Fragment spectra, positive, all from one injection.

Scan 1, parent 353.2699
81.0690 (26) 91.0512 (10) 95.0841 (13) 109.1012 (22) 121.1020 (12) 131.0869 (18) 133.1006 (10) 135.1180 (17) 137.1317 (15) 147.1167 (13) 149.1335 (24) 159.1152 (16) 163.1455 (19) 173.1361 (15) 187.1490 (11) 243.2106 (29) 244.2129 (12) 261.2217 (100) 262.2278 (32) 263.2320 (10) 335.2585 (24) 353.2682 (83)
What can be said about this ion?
Tentatively the lipid MG 18:3 (C21H36O4, [M+H]+). A better scan would help confirm this. RT = 8.6 min

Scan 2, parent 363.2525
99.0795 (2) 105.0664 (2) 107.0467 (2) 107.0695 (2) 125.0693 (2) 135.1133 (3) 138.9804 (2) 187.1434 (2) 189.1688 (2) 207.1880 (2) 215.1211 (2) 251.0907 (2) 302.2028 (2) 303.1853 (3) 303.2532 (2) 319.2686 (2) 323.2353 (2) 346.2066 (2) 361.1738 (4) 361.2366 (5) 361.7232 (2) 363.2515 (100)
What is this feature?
Best ion formula, uncertain: C22H35O4+. A better scan would help confirm this. RT = 8.6 min

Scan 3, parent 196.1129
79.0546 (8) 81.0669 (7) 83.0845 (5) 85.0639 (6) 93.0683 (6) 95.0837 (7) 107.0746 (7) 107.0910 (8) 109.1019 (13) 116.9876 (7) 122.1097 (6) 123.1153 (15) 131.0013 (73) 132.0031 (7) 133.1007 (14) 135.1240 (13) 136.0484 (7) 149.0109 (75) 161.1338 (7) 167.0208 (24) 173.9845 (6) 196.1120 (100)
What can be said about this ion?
Best ion formula, uncertain: C14H14N+. May be an in-source fragment. Some main peaks are unassigned, so the spectrum may be mixed. RT = 8.6 min

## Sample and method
Species: Mus musculus
Acquired on: maXis
Preparation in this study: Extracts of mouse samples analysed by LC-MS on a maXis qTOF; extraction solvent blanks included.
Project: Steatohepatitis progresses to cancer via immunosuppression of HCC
Tags: HCC, NAFLD, NASH
MassIVE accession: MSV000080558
